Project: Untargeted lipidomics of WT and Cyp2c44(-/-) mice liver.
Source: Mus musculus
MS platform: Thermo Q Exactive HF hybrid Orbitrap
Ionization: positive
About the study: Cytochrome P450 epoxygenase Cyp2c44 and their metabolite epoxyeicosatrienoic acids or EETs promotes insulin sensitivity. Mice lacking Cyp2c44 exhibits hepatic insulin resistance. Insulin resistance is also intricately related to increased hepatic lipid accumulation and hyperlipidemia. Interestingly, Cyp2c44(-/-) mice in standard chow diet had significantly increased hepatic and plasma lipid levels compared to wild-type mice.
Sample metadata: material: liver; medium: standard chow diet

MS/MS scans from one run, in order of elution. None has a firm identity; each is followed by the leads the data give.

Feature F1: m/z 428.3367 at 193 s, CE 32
strong (>30%): 69.0697 [C5H9+] 83.0853 [C6H11+] 95.0854 [C7H11+] 97.0646 [C6H9O+] 107.0853 [C8H11+] 109.1010 [C8H13+] 121.1009 123.0802 123.1164 137.0955 [C9H13O+] 347.2943 [C23H39O2+] 375.2914 393.3028 411.3151
medium (5-30%): 81.0697 [C6H9+] 85.0645 [C5H9O+] 99.0438 [C5H7O2+] 99.0800 [C6H11O+] 109.0646 [C7H9O+] 111.0801 [C7H11O+] 113.0594 [C6H9O2+] 119.0852 [C9H11+] 125.0958 [C8H13O+] 135.1163 [C10H15+] 147.1165 [C11H15+] 149.1320 [C11H17+] 169.0854 [C9H13O3+] 365.3032 [C23H41O3+]
Assignment: C24H46NO5+; most likely C24H42O5 as [M+NH4]+. No structure assigned. The spectrum may be mixed.

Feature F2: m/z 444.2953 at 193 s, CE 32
strong (>30%): 69.0698 [C5H9+] 83.0853 [C6H11+] 95.0853 [C7H11+] 97.0647 [C6H9O+] 99.0439 [C5H7O2+] 99.0801 [C6H11O+] 101.0596 [C5H9O2+] 107.0852 [C8H11+] 109.1011 [C8H13+] 111.0802 [C7H11O+] 113.0596 [C6H9O2+] 121.1008 123.0801 123.1163 137.0953 [C9H13O+] 426.3745 427.3132
medium (5-30%): 55.0543 [C4H7+] 67.0541 [C5H7+] 81.0697 [C6H9+] 85.0646 [C5H9O+] 93.0695 [C7H9+] 109.0647 [C7H9O+] 115.0749 [C6H11O2+] 125.0959 [C8H13O+] 139.0747 [C8H11O2+] 141.0907 [C8H13O2+] 169.0854 [C9H13O3+]
Assignment: C23H42NO7+; most likely C23H38O7 as [M+NH4]+. No structure assigned. The spectrum may be mixed.

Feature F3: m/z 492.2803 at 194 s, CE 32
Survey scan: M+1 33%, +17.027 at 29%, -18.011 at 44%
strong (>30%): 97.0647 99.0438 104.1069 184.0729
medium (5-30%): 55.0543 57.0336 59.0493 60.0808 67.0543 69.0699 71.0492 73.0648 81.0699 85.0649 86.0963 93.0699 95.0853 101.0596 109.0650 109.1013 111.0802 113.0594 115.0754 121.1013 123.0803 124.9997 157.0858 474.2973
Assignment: By mass alone: 109.1013 C8H13+, 109.0650 C7H9O+, 104.1069 C5H14NO+, 95.0853 C7H11+, 93.0699 C7H9+, 86.0963 C5H12N+, 81.0699 C6H9+, 69.0699 C5H9+, 67.0543 C5H7+, 60.0808 C3H10N+, 59.0493 C3H7O+, 57.0336 C3H5O+, 55.0543 C4H7+. Formula: undetermined. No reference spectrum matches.

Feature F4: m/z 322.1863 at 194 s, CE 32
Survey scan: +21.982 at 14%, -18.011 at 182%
strong (>30%): 55.0545 [C4H7+] 57.0335 [C3H5O+] 67.0543 [C5H7+] 69.0698 [C5H9+] 71.0490 [C4H7O+] 73.0648 [C4H9O+] 85.0649 [C5H9O+] 93.0698 [C7H9+] 95.0852 [C7H11+] 97.0649 [C6H9O+] 99.0438 [C5H7O2+] 101.0598 [C5H9O2+] 109.0646 [C7H9O+] 109.1012 [C8H13+] 111.0802 [C7H11O+] 113.0595 [C6H9O2+] 121.1011 123.0803 300.9870 304.2337
medium (5-30%): 59.0493 [C3H7O+] 69.0336 [C4H5O+] 81.0699 [C6H9+] 83.0489 [C5H7O+] 95.0489 [C6H7O+] 99.0803 [C6H11O+] 119.0855 [C9H11+] 123.1165
Assignment: C14H28NO7+; most likely C14H24O7 as [M+NH4]+. No structure assigned.

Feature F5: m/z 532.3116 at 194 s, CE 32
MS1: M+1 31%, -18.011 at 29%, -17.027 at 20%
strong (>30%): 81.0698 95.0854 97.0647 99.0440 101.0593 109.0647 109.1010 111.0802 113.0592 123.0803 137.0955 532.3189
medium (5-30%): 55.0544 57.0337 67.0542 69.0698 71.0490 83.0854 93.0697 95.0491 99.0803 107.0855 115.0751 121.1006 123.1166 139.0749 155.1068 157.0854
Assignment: Candidate ion formulas, none certain: C26H46NO10+ (100% of fragment height). If C26H46NO10+: fragments: 157.0854 C8H13O3+, 155.1068 C9H15O2+, 139.0749 C8H11O2+, 137.0955 C9H13O+, 115.0751 C6H11O2+, 113.0592 C6H9O2+, 111.0802 C7H11O+, 109.1010 C8H13+, 109.0647 C7H9O+, 107.0855 C8H11+, 101.0593 C5H9O2+, 99.0803 C6H11O+, 99.0440 C5H7O2+, 97.0647 C6H9O+, 95.0854 C7H11+, 95.0491 C6H7O+, 93.0697 C7H9+, 83.0854 C6H11+, 81.0698 C6H9+, 71.0490 C4H7O+, 69.0698 C5H9+, 67.0542 C5H7+, 57.0337 C3H5O+, 55.0544 C4H7+. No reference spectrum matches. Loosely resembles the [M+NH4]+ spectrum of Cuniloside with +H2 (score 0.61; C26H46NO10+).

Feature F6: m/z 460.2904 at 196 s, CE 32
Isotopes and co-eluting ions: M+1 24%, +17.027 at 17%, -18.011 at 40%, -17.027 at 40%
strong (>30%): 95.0854 [C7H11+] 97.0647 [C6H9O+] 99.0439 [C5H7O2+] 101.0599 [C5H9O2+] 109.1011 [C8H13+] 113.0595 [C6H9O2+] 123.0802
medium (5-30%): 55.0542 [C4H7+] 59.0491 [C3H7O+] 67.0541 [C5H7+] 69.0699 [C5H9+] 81.0699 [C6H9+] 83.0854 [C6H11+] 93.0697 [C7H9+] 99.0805 [C6H11O+] 107.0853 [C8H11+] 109.0647 [C7H9O+] 111.0803 [C7H11O+] 115.0752 [C6H11O2+] 121.1009 123.1164 125.0959 [C8H13O+] 137.0960 [C9H13O+] 139.0750 [C8H11O2+] 141.0906 [C8H13O2+] 157.0859 [C8H13O3+] 181.1220 [C11H17O2+] 341.1973
Assignment: Tentative composition C23H42NO8+.

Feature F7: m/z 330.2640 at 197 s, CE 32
strong (>30%): 69.0699 [C5H9+] 81.0699 [C6H9+] 95.0854 [C7H11+] 97.0647 [C6H9O+] 109.0647 [C7H9O+] 109.1012 [C8H13+] 113.0590 [C6H9O2+] 123.0801 169.0857 [C9H13O3+] 211.1324 277.2160 [C18H29O2+] 295.1580 295.2257 [C18H31O3+] 313.1649 313.2365 [C18H33O4+]
medium (5-30%): 67.0543 [C5H7+] 93.0700 [C7H9+] 99.0437 [C5H7O2+] 107.0855 [C8H11+] 111.0443 [C6H7O2+] 111.0802 [C7H11O+] 121.1007 123.1165 125.0599 [C7H9O2+] 125.0960 [C8H13O+] 137.0956 [C9H13O+] 253.1433 295.1898
Assignment: C18H36NO4+; most likely C18H32O4 as [M+NH4]+. No structure assigned. The spectrum may be mixed.

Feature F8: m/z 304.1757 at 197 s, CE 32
strong (>30%): 58.0652 [C3H8N+] 91.0541 [C7H7+] 97.0647 [C6H9O+] 212.2372
medium (5-30%): 59.0492 [C3H7O+] 69.0698 [C5H9+] 71.0491 [C4H7O+] 81.0697 [C6H9+] 85.0647 [C5H9O+] 93.0697 [C7H9+] 95.0854 [C7H11+] 99.0439 [C5H7O2+] 101.0596 [C5H9O2+] 109.0647 [C7H9O+] 109.1009 [C8H13+] 111.0805 [C7H11O+] 113.0594 [C6H9O2+] 121.1011 123.0802 127.0751 [C7H11O2+] 167.1067 [C10H15O2+] 169.0857 [C9H13O3+] 185.1169 [C10H17O3+] 216.1828 227.1274 [C12H19O4+] 269.1383 [C14H21O5+] 287.1475 [C14H23O6+] 304.1727 [precursor]
Assignment: Tentative composition C14H26NO6+. The spectrum may be mixed.

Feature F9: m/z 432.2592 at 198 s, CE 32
strong (>30%): 55.0544 [C4H7+] 69.0697 [C5H9+] 81.0698 [C6H9+] 83.0855 [C6H11+] 95.0853 [C7H11+] 97.0647 [C6H9O+] 99.0440 [C5H7O2+] 99.0804 [C6H11O+] 101.0595 [C5H9O2+] 107.0860 [C8H11+] 109.0644 [C7H9O+] 109.1010 [C8H13+] 111.0802 [C7H11O+] 113.0595 [C6H9O2+] 121.1014 123.0802 123.1165 153.0907 [C9H13O2+] 169.0855 [C9H13O3+] 414.3713 432.2635 [precursor]
medium (5-30%): 57.0337 [C3H5O+] 85.0648 [C5H9O+] 93.0699 [C7H9+] 111.0441 [C6H7O2+] 115.0754 [C6H11O2+] 119.0856 [C9H11+] 157.0862 [C8H13O3+]
Assignment: C21H38NO8+; most likely C21H34O8 as [M+NH4]+. No structure assigned. The spectrum may be mixed.

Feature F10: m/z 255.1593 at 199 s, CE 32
strong (>30%): 69.0697 [C5H9+] 95.0854 [C7H11+] 97.0647 [C6H9O+] 99.0440 [C5H7O2+] 101.0595 [C5H9O2+] 107.0854 [C8H11+] 109.1010 [C8H13+] 111.0439 [C6H7O2+] 121.1008 123.0802 123.1166 135.1164 [C10H15+] 137.0958 [C9H13O+] 167.1063 [C10H15O2+] 179.1060 [C11H15O2+] 237.1849
medium (5-30%): 81.0696 [C6H9+] 83.0853 [C6H11+] 93.0698 [C7H9+] 109.0646 [C7H9O+] 139.0749 [C8H11O2+] 139.1114 [C9H15O+] 149.1326 [C11H17+] 159.1170 [C12H15+] 191.1064 [C12H15O2+] 191.1785 195.1375 [C12H19O2+] 219.1023
Assignment: C14H23O4+; most likely C14H22O4 as [M+H]+. No structure assigned. The spectrum may be mixed.

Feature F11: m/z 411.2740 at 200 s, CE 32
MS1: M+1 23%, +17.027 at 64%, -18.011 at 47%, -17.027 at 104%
strong (>30%): 109.1009 [C8H13+] 123.0802 393.3032
medium (5-30%): 55.0544 [C4H7+] 69.0698 [C5H9+] 81.0697 [C6H9+] 83.0851 [C6H11+] 95.0854 [C7H11+] 97.0647 [C6H9O+] 99.0438 [C5H7O2+] 101.0595 [C5H9O2+] 107.0853 [C8H11+] 111.0800 [C7H11O+] 113.0595 [C6H9O2+] 119.0852 [C9H11+] 121.1009 123.1164 125.0960 [C8H13O+] 135.1167 [C10H15+] 137.0959 [C9H13O+] 141.0909 [C8H13O2+] 149.1318 [C11H17+] 181.1220 [C11H17O2+] 214.1351 335.2203 [C20H31O4+] 347.2937 353.2306 [C20H33O5+] 375.2896
Assignment: Tentative composition C23H39O6+.

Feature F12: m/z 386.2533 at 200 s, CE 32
strong (>30%): 67.0542 [C5H7+] 69.0699 [C5H9+] 81.0698 [C6H9+] 83.0853 [C6H11+] 95.0853 [C7H11+] 97.0646 [C6H9O+] 99.0440 [C5H7O2+] 107.0853 [C8H11+] 109.0646 [C7H9O+] 109.1010 [C8H13+] 113.0594 [C6H9O2+] 121.1010 123.0800 123.1167 137.0953 [C9H13O+] 369.2684
medium (5-30%): 55.0543 [C4H7+] 79.0542 [C6H7+] 93.0698 [C7H9+] 101.0597 [C5H9O2+] 111.0441 [C6H7O2+] 111.0804 [C7H11O+] 119.0853 [C9H11+] 133.1009 [C10H13+] 141.0908 [C8H13O2+] 149.1324 [C11H17+] 169.0859 [C9H13O3+] 351.2517
Assignment: Tentative composition C20H36NO6+. The spectrum may be mixed.

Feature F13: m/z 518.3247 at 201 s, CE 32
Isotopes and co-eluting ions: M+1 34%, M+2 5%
strong (>30%): 184.0729 [C5H15NO4P+]
medium (5-30%): 86.0963 [C5H12N+] 124.9996 [C2H6O4P+] 518.3234 [precursor]
weak (<5%): 60.0808 97.0648 99.0439 123.0803
Assignment: C26H49NO7P+; most likely C26H48NO7P as [M+H]+. No structure assigned. Likely class: Glycerophospholipids.

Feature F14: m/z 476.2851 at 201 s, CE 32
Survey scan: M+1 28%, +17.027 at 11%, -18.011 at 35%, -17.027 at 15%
strong (>30%): 95.0853 [C7H11+] 97.0647 [C6H9O+] 99.0439 [C5H7O2+] 111.0803 [C7H11O+] 113.0596 [C6H9O2+] 123.0802 476.2869 [precursor]
medium (5-30%): 55.0543 [C4H7+] 57.0336 [C3H5O+] 59.0493 [C3H7O+] 67.0543 [C5H7+] 69.0697 [C5H9+] 71.0490 [C4H7O+] 73.0647 [C4H9O+] 81.0698 [C6H9+] 83.0854 [C6H11+] 85.0648 [C5H9O+] 93.0697 [C7H9+] 101.0596 [C5H9O2+] 107.0854 [C8H11+] 109.0649 [C7H9O+] 109.1010 [C8H13+] 115.0752 [C6H11O2+] 121.1009 131.0704 [C6H11O3+] 137.0962 [C9H13O+] 157.0861 [C8H13O3+] 459.2599 [C23H39O9+]
Assignment: Tentative composition C23H42NO9+.

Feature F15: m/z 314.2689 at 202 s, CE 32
strong (>30%): 109.1011 [C8H13+] 195.1375 255.1588 279.2312 [C18H31O2+] 297.2054 297.2427 [C18H33O3+]
medium (5-30%): 69.0698 [C5H9+] 81.0697 [C6H9+] 83.0854 [C6H11+] 95.0852 [C7H11+] 107.0852 [C8H11+] 109.0649 [C7H9O+] 111.0440 [C6H7O2+] 111.0803 [C7H11O+] 113.0597 [C6H9O2+] 121.1010 123.0800 123.1166 135.1167 [C10H15+] 137.0958 [C9H13O+] 139.0750 [C8H11O2+] 149.1319 [C11H17+] 151.1479 [C11H19+] 169.0850 [C9H13O3+] 261.2218 [C18H29O+] 279.1584 297.1323 297.1691
Assignment: C18H36NO3+; most likely C18H32O3 as [M+NH4]+. No structure assigned. The spectrum may be mixed.

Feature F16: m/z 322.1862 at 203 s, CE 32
strong (>30%): 55.0544 [C4H7+] 57.0335 [C3H5O+] 69.0698 [C5H9+] 71.0491 [C4H7O+] 83.0488 [C5H7O+] 85.0645 [C5H9O+] 93.0699 [C7H9+] 95.0851 [C7H11+] 97.0645 [C6H9O+] 99.0438 [C5H7O2+] 101.0596 [C5H9O2+] 109.1007 [C8H13+] 111.0801 [C7H11O+] 113.0595 [C6H9O2+] 121.1008 123.0799 304.2333
medium (5-30%): 67.0543 [C5H7+] 69.0332 [C4H5O+] 73.0646 [C4H9O+] 81.0695 [C6H9+] 83.0853 [C6H11+] 85.0278 [C4H5O2+] 95.0490 [C6H7O+] 109.0644 [C7H9O+] 115.0752 [C6H11O2+] 124.0837 137.0956 [C9H13O+]
Assignment: C14H28NO7+; most likely C14H24O7 as [M+NH4]+. No structure assigned. The spectrum may be mixed.

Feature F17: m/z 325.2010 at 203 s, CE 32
strong (>30%): 69.0699 [C5H9+] 81.0698 [C6H9+] 83.0854 [C6H11+] 93.0697 [C7H9+] 95.0854 [C7H11+] 97.0647 [C6H9O+] 107.0854 [C8H11+] 109.0648 [C7H9O+] 109.1011 [C8H13+] 113.0597 [C6H9O2+] 121.1010 123.0802 123.1166 137.0958 [C9H13O+] 139.1112 [C9H15O+] 169.0853 [C9H13O3+] 267.1587 [C15H23O4+] 307.2251 307.2630
medium (5-30%): 99.0439 [C5H7O2+] 101.0599 [C5H9O2+] 111.0805 [C7H11O+] 119.0853 [C9H11+] 133.1008 [C10H13+] 139.0752 [C8H11O2+] 149.1321 [C11H17+] 159.1169 [C12H15+] 293.2090
Assignment: Tentative composition C18H29O5+. The spectrum may be mixed.

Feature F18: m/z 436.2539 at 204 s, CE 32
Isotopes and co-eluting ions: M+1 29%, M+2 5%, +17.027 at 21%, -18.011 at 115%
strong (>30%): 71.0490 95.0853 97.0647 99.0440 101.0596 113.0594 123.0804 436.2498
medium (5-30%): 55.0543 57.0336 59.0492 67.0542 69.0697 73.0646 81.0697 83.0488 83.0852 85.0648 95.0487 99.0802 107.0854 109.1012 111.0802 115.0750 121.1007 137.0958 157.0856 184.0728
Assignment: Candidate ion formulas, none certain: C20H38NO9+ (100% of fragment height). If C20H38NO9+: main product ions: 157.0856 C8H13O3+, 137.0958 C9H13O+, 115.0750 C6H11O2+, 113.0594 C6H9O2+, 111.0802 C7H11O+, 109.1012 C8H13+, 107.0854 C8H11+, 101.0596 C5H9O2+, 99.0802 C6H11O+, 99.0440 C5H7O2+, 97.0647 C6H9O+, 95.0853 C7H11+, 95.0487 C6H7O+, 85.0648 C5H9O+, 83.0852 C6H11+, 83.0488 C5H7O+, 81.0697 C6H9+, 73.0646 C4H9O+, 71.0490 C4H7O+, 69.0697 C5H9+, 67.0542 C5H7+, 59.0492 C3H7O+, 57.0336 C3H5O+, 55.0543 C4H7+. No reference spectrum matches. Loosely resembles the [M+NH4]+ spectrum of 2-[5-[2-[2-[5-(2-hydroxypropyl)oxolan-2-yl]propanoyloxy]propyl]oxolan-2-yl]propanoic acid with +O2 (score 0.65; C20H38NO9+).

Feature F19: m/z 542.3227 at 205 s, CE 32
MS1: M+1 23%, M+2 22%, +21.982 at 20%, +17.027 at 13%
strong (>30%): 184.0729 [C5H15NO4P+]
medium (5-30%): 86.0963 [C5H12N+] 124.9995 [C2H6O4P+] 542.3235 [precursor]
weak (<5%): 60.0809 95.0851 97.0647 107.0850 109.1009 121.1009 123.0802 123.1162 137.0958 469.1191 525.1807
Assignment: The ion is C28H49NO7P+. Likely class: Glycerophospholipids.
